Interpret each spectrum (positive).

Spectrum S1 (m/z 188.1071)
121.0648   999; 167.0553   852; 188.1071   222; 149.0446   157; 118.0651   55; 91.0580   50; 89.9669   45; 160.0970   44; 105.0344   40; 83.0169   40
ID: Composition C12H14NO+; not identified further. Possibly formed in the source. RT 237 s.

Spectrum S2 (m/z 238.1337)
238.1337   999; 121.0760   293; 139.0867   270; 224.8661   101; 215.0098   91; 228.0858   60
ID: Best ion formula, uncertain: C15H16N3+. RT 244 s.

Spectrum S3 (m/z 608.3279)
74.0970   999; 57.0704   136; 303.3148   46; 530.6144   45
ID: Fragments with one fitting formula: 74.0970 C4H12N+, 57.0704 C4H9+. Candidate ion formulas, none certain: C28H50NO13+ (score 0.39, explains 59%). RT 264 s.

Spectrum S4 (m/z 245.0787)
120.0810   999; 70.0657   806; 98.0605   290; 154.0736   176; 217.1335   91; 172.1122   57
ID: Fragments with one fitting formula: 98.0605 C5H8NO+. RT 286 s.

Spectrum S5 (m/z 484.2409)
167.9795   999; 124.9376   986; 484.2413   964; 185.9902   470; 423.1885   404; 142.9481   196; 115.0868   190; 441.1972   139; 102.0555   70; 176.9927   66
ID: Fragments with one fitting formula: 115.0868 C5H11N2O+, 102.0555 C4H8NO2+. RT 320 s.

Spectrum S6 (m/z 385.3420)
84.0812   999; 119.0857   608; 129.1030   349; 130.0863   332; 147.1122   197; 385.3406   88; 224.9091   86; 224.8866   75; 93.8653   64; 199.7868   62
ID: Likely Lys-C16:0, CCCCCCCCCCCCCCCC(=O)NC(CCCCN)C(=O)O or a close isomer (C22H44N2O3, [M+H]+). (p = 0.73). RT 329 s.
Ranked candidates for C22H44N2O3 [M+H]+: Lys-C16:0, CCCCCCCCCCCCCCCC(=O)NC(CCCCN)C(=O)O: 0.73; 2-amino-6-(hexadecanoylamino)hexanoic acid, CCCCCCCCCCCCCCCC(=O)NCCCCC(N)C(=O)O: 0.04; not listed: 0.23
Peaks: 385.3406 C22H45N2O3+ (precursor); 147.1122 C6H15N2O2+; 130.0863 C6H12NO2+; 129.1030 C6H13N2O+; 119.0857 C9H11+; 84.0812 C5H10N+

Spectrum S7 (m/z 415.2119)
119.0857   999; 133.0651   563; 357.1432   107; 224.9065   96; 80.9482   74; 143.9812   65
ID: Likely formula C24H30O6 ([M+H]+, ion C24H31O6+). (p = 0.88). RT 333 s.
Ranked candidates for C24H30O6 [M+H]+: Dimethyldibenzylidene sorbitol, Cc1ccc(C2OC3COC(c4ccc(C)c(C)c4)OC3C(C(O)CO)O2)cc1C: 0.17; Cc1ccc(C2OCC(C3OC(c4ccc(C)c(C)c4)OC3C(O)CO)O2)cc1C: 0.05; CCc1ccc(C2OC3COC(c4ccc(CC)cc4)OC3C(C(O)CO)O2)cc1: 0.04; Cc1cc(C)cc(C2OC3COC(c4cc(C)cc(C)c4)OC3C(C(O)CO)O2)c1: 0.04; Cc1ccc(C2OC3COC(c4ccc(C)cc4C)OC3C(C(O)CO)O2)c(C)c1: 0.03; not listed: 0.67
Peaks: 133.0651 C9H9O+; 119.0857 C9H11+

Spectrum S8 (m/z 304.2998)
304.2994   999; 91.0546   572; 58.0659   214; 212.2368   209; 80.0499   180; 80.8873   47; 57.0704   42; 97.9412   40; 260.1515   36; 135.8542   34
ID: [M]+ of C21H38N; a weak lead is Benzododecinium, CCCCCCCCCCCC[N+](C)(C)Cc1ccccc1 or something close to it. (p = 0.68). RT 342 s.
Ranked candidates for C21H38N [M]+: Benzododecinium, CCCCCCCCCCCC[N+](C)(C)Cc1ccccc1: 0.68; Cetylpyridinium, CCCCCCCCCCCCCCCC[n+]1ccccc1: 0.06; not listed: 0.26
Peaks: 304.2994 C21H38N+ (precursor); 212.2368 C14H30N+ (C7H8 lost); 91.0546 C7H7+; 80.0499 C5H6N+; 58.0659 C3H8N+; 57.0704 C4H9+

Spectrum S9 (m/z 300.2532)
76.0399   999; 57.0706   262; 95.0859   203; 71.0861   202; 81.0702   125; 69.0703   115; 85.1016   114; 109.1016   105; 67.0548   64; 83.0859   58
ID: Likely formula C17H33NO3 ([M+H]+, ion C17H34NO3+). Class: Carboxylic acids and derivatives. (p = 0.99). RT 352 s.
Ranked candidates for C17H33NO3 [M+H]+: Gly-C15:0, CCCCCCCCCCCCCCC(=O)NCC(=O)O: 0.30; propan-2-yl 2-(dodecanoylamino)acetate, CCCCCCCCCCCC(=O)NCC(=O)OC(C)C: 0.04; not listed: 0.66
Peaks: 109.1016 C8H13+; 95.0859 C7H11+; 85.1016 C6H13+; 83.0859 C6H11+; 81.0702 C6H9+; 76.0399 C2H6NO2+; 71.0861 C5H11+; 69.0703 C5H9+; 67.0548 C5H7+; 57.0706 C4H9+

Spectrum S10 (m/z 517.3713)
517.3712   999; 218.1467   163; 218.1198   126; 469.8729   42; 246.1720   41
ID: Composition C26H54NaO8+; not identified further. This ion alone may not settle the call. RT 358 s.

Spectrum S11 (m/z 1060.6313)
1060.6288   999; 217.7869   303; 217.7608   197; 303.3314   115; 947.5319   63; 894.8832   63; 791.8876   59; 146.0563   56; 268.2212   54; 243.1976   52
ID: Composition C52H91KN7O13+; not identified further. This ion alone may not settle the call. RT 374 s.

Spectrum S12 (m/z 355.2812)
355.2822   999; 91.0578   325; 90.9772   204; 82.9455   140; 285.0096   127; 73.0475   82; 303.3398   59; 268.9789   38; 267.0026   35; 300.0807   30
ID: Best ion formula, uncertain: C19H40NaO4+. This ion alone may not settle the call. RT 375 s.

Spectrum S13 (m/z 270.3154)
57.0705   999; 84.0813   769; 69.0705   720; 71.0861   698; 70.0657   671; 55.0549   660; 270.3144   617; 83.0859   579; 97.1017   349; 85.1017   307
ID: Likely formula C18H36 ([M+NH4]+, ion C18H40N+). (p = 0.71). RT 398 s.
Peaks: 270.3144 C18H40N+ (precursor); 97.1017 C7H13+; 85.1017 C6H13+; 83.0859 C6H11+; 71.0861 C5H11+; 69.0705 C5H9+; 57.0705 C4H9+; 55.0549 C4H7+

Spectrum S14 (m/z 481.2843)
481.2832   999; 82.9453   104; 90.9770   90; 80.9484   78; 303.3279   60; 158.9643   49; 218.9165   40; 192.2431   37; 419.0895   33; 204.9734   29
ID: Composition C28H43NaO3P+; not identified further. This ion alone may not settle the call. RT 405 s.

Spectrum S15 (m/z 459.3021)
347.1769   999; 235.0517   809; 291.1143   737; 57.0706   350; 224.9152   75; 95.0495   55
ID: Likely formula C28H43O3P ([M+H]+, ion C28H44O3P+). (p = 0.88). RT 405 s.
Ranked candidates for C28H43O3P [M+H]+: bis(2,4-ditert-butylphenyl) hydrogen phosphite, CC(C)(C)c1ccc(OP(O)Oc2ccc(C(C)(C)C)cc2C(C)(C)C)c(C(C)(C)C)c1: 0.49; bis(3,5-ditert-butylphenyl) hydrogen phosphite, CC(C)(C)c1cc(OP(O)Oc2cc(C(C)(C)C)cc(C(C)(C)C)c2)cc(C(C)(C)C)c1: 0.03; bis(3,4-ditert-butylphenyl) hydrogen phosphite, CC(C)(C)c1ccc(OP(O)Oc2ccc(C(C)(C)C)c(C(C)(C)C)c2)cc1C(C)(C)C: 0.03; not listed: 0.45
Peaks: 347.1769 C20H28O3P+; 291.1143 C16H20O3P+; 235.0517 C12H12O3P+; 57.0706 C4H9+

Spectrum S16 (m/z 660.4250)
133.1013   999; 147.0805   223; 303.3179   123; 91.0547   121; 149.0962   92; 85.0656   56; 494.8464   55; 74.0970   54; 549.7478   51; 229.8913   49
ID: Fragments with one fitting formula: 149.0962 C10H13O+, 133.1013 C10H13+, 91.0547 C7H7+, 74.0970 C4H12N+. Candidate ion formulas, none certain: C41H58NO6+ (score 0.30, explains 52%). RT 408 s.

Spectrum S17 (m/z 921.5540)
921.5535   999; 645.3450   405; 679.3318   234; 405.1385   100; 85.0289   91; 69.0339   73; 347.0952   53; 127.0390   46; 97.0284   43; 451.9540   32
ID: Fragments with one fitting formula: 127.0390 C6H7O3+, 97.0284 C5H5O2+, 85.0289 C4H5O2+, 69.0339 C4H5O+. RT 409 s.

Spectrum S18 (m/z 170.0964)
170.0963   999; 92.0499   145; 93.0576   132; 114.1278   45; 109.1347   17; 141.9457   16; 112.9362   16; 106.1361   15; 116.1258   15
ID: Best ion formula, uncertain: C12H12N+. The call may need more than this one scan. (p = 0.77). RT 410 s.
Peaks: 170.0963 C12H12N+ (precursor); 93.0576 C6H7N+•; 92.0499 C6H6N+ (C6H6 lost)

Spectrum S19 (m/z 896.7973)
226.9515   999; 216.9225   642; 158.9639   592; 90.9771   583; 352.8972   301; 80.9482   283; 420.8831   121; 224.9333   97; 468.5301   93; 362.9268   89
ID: Reads as salt cluster ion (C12H12O24ClNa14+). (p = 0.86). RT 435 s.

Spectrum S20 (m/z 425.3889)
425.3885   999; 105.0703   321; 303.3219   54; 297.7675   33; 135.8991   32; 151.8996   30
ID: Likely formula C29H48N2 ([M+H]+, ion C29H49N2+). Class: Benzene and substituted derivatives. (p = 0.70). RT 468 s.
Ranked candidates for C29H48N2 [M+H]+: 1-(3-benzylnonadecan-4-yl)imidazole, CCCCCCCCCCCCCCCC(C(CC)Cc1ccccc1)n1ccnc1: 0.24; 1-(3-benzyl-2-methyloctadecan-4-yl)imidazole, CCCCCCCCCCCCCCC(C(Cc1ccccc1)C(C)C)n1ccnc1: 0.04; 1-(4-benzylnonadecan-5-yl)imidazole, CCCCCCCCCCCCCCC(C(CCC)Cc1ccccc1)n1ccnc1: 0.04; not listed: 0.68
Peaks: 425.3885 C29H49N2+ (precursor); 105.0703 C8H9+

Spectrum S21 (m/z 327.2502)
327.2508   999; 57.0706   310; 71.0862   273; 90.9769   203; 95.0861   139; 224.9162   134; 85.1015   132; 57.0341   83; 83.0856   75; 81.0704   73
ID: Fragments with one fitting formula: 95.0861 C7H11+, 85.1015 C6H13+, 83.0856 C6H11+, 81.0704 C6H9+, 57.0341 C3H5O+. RT 474 s.

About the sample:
Organism or sample type: Bacillus subtilis
Acquired on: Q Exactive HF
Preparation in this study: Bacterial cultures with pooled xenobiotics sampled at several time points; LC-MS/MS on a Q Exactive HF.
Time: time point 9
Method: Q Exactive HF
Project: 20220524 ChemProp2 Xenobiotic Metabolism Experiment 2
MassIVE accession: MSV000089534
